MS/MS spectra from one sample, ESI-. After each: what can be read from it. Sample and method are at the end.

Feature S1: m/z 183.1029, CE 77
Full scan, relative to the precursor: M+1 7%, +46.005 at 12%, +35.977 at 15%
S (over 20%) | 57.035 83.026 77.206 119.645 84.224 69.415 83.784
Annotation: Composition C10H15O3-; not identified further. This scan alone may not settle the call. Much of the strong signal is not assigned to this ion. RT 105 s.

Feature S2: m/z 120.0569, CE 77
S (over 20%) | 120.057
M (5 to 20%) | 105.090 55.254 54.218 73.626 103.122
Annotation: Composition C6H6N3-; not identified further. This scan alone may not settle the call. RT 103 s.

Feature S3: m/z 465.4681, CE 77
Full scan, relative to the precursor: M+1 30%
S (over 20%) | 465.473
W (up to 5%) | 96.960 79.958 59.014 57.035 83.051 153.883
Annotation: No confident formula. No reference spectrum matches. RT 42 s.

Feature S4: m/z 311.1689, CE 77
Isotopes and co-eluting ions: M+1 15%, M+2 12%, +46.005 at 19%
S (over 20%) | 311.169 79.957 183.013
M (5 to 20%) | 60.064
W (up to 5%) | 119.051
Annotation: Likely C11-LAS, CCCCCCC(CCCC)c1ccc(S(=O)(=O)O)cc1 or a close isomer (C17H28O3S, [M-H]-). Class: Benzene and substituted derivatives. Confidence 0.81. RT 11 s.
Fragment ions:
  m/z 119.051 C8H7O-
  m/z 183.013 C8H7O3S-
  m/z 311.169 C17H27O3S- (precursor)
Chance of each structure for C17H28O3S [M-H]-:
  C11-LAS, CCCCCCC(CCCC)c1ccc(S(=O)(=O)O)cc1: 0.28
  4-undecan-3-ylbenzenesulfonic acid, CCCCCCCCC(CC)c1ccc(S(=O)(=O)O)cc1: 0.10
  not listed: 0.62

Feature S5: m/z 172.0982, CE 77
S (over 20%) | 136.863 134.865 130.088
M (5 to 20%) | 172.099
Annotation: Likely formula C8H15NO3 ([M-H]-, ion C8H14NO3-). Much of the strong signal is not assigned to this ion. The spectrum may be mixed. RT 182 s.

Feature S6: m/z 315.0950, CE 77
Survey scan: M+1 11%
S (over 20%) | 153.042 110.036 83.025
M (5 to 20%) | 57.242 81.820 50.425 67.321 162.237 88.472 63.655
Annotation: Composition C11H15N4O7-; not identified further. Confidence 0.99. RT 108 s.
Fragment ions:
  m/z 83.025 C3H3N2O-
  m/z 110.036 C4H4N3O-
  m/z 153.042 C5H5N4O2-

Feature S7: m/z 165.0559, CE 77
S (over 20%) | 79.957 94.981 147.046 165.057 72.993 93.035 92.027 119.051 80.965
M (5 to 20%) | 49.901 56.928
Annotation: Composition C9H9O3-; not identified further. This scan alone may not settle the call. The spectrum may be mixed. RT 132 s.

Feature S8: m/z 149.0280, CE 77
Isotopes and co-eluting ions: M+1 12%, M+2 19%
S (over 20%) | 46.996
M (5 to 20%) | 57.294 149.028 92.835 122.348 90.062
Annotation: Likely 2-hydroxy-4-(methylthio)butanoate, CSCCC(O)C(=O)O or a close isomer (C5H10O3S, [M-H]-). This scan alone may not settle the call. Confidence 0.79. RT 180 s.
Fragment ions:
  m/z 46.996 CH3S-
  m/z 149.028 C5H9O3S- (precursor)
Chance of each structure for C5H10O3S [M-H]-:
  2-hydroxy-4-(methylthio)butanoate, CSCCC(O)C(=O)O: 0.42
  not listed: 0.58

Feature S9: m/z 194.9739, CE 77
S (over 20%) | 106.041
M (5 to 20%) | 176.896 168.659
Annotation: Likely inorganic or metal-containing ion. This scan alone may not settle the call. Confidence 0.78. RT 97 s.

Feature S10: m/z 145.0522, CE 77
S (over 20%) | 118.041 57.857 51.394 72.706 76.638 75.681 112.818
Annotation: Composition C7H5N4-; not identified further. This scan alone may not settle the call. Much of the strong signal is not assigned to this ion. The spectrum may be mixed. RT 133 s.

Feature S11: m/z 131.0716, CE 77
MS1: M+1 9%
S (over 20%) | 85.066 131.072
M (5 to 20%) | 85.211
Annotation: Composition C6H11O3-; not identified further. This scan alone may not settle the call. Confidence 0.97. RT 127 s.
Fragment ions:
  m/z 85.066 C5H9O-
  m/z 131.072 C6H11O3- (precursor)

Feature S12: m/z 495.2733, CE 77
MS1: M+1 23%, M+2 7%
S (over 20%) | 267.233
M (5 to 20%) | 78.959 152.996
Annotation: Likely the lipid LPG 17:1 (C23H45O9P, [M-H]-). Confidence 0.89. RT 96 s.
Fragment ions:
  m/z 78.959 O3P-
  m/z 152.996 C3H6O5P-
  m/z 267.233 C17H31O2-

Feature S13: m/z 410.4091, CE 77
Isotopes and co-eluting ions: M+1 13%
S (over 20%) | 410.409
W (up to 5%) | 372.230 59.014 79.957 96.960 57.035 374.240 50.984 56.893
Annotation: No confident formula. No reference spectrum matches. RT 43 s.

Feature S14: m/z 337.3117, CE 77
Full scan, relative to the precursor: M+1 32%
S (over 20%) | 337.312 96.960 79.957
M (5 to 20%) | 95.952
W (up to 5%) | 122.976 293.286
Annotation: Tentative composition C22H41O2-. RT 44 s.

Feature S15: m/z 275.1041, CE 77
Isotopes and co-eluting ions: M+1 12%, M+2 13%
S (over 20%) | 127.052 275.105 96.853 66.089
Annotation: Tentative composition C14H15N2O4-. Confidence 0.62. RT 210 s.
Fragment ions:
  m/z 127.052 C5H7N2O2-
  m/z 275.105 C14H15N2O4- (precursor)

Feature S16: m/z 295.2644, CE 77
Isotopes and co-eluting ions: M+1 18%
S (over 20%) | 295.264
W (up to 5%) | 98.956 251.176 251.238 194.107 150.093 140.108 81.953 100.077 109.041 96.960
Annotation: Likely formula C19H36O2 ([M-H]-, ion C19H35O2-). RT 44 s.

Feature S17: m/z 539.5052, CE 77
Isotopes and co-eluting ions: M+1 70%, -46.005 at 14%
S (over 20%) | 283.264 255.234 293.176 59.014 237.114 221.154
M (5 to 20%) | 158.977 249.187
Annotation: Tentative composition C34H67O4-. Confidence 0.79. RT 49 s.
Fragment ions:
  m/z 59.014 C2H3O2-
  m/z 221.154 C14H21O2-
  m/z 249.187 C16H25O2-
  m/z 255.234 C16H31O2-
  m/z 283.264 C18H35O2-

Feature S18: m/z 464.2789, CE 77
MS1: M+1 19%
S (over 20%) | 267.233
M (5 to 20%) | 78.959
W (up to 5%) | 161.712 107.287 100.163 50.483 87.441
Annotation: Likely the lipid LPE 17:1 (C22H44NO7P, [M-H]-). Confidence 0.86. RT 114 s.
Fragment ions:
  m/z 78.959 O3P-
  m/z 267.233 C17H31O2-

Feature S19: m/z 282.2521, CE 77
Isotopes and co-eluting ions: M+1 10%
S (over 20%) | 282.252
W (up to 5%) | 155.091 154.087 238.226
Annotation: Tentative composition C18H33O2-. The selected precursor is its M+1 isotope peak. RT 44 s.

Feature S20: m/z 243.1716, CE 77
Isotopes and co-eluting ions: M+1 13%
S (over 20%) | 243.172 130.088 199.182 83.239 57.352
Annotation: Likely formula C12H24N2O3 ([M-H]-, ion C12H23N2O3-). Class: Carboxylic acids and derivatives. Confidence 1.00. RT 135 s.
Fragment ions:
  m/z 130.088 C6H12NO2-
  m/z 199.182 C11H23N2O-
  m/z 243.172 C12H23N2O3- (precursor)
Chance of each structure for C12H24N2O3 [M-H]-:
  Leucylleucine, CC(C)CC(N)C(=O)NC(CC(C)C)C(=O)O: 0.30
  H-Leu-Ile-OH, CCC(C)C(NC(=O)C(N)CC(C)C)C(=O)O: 0.13
  H-Ile-Leu-OH, CCC(C)C(N)C(=O)NC(CC(C)C)C(=O)O: 0.05
  Isoleucylisoleucine, CCC(C)C(N)C(=O)NC(C(=O)O)C(C)CC: 0.04
  not listed: 0.48

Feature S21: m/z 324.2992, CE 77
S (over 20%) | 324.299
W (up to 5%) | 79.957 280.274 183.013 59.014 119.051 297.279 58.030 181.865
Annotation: Composition C21H39O2-; not identified further. The selected precursor is its M+1 isotope peak. RT 43 s.

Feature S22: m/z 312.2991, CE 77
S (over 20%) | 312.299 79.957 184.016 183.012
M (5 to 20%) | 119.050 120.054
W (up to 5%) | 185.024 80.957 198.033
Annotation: Composition C20H39O2-; not identified further. The selected precursor is its M+1 isotope peak. The spectrum may be mixed. RT 47 s.

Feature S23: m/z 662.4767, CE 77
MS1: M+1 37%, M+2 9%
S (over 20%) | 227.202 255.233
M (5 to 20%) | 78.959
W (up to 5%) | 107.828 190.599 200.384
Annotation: Likely formula C35H70NO8P ([M-H]-, ion C35H69NO8P-). Class: Glycerophospholipids. Confidence 0.99. RT 198 s.
Fragment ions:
  m/z 78.959 O3P-
  m/z 227.202 C14H27O2-
  m/z 255.233 C16H31O2-

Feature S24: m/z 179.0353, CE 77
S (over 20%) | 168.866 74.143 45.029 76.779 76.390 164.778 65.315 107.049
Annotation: Likely formula C9H8O4 ([M-H]-, ion C9H7O4-). Much of the strong signal is not assigned to this ion. The spectrum may be mixed. RT 226 s.

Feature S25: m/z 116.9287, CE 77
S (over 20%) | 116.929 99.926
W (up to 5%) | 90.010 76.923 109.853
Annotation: Likely inorganic or metal-containing ion. Confidence 0.65. RT 21 s.

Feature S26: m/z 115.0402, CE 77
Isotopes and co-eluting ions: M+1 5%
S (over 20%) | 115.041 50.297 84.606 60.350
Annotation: Composition C5H7O3-; not identified further. This scan alone may not settle the call. RT 138 s.

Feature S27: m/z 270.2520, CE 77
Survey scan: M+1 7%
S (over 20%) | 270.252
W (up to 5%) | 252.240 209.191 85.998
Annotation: Tentative composition C17H33O2-. The selected precursor is its M+1 isotope peak. RT 48 s.

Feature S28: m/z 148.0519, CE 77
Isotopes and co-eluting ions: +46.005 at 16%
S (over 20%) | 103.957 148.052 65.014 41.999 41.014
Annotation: Likely formula C7H7N3O ([M-H]-, ion C7H6N3O-). Confidence 0.74. RT 4 s.
Fragment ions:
  m/z 41.999 CNO-
  m/z 65.014 C3HN2-
  m/z 148.052 C7H6N3O- (precursor)
Chance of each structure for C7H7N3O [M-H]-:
  5,8-dihydro-3H-pyrido[2,3-d]pyrimidin-4-one, O=c1[nH]cnc2c1CC=CN2: 0.14
  not listed: 0.86

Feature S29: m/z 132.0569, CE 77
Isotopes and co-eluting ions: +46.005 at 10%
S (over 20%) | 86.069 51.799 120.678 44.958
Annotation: Composition C7H6N3-; not identified further. This scan alone may not settle the call. Much of the strong signal is not assigned to this ion. RT 120 s.

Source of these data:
Sample origin: Escherichia coli
Acquired on: Thermo Orbitrap Exploris 240
Strain: clinical isolate
Material: bacterial cell pellet
Dose: 4x MIC
Time: 4 h
Dataset: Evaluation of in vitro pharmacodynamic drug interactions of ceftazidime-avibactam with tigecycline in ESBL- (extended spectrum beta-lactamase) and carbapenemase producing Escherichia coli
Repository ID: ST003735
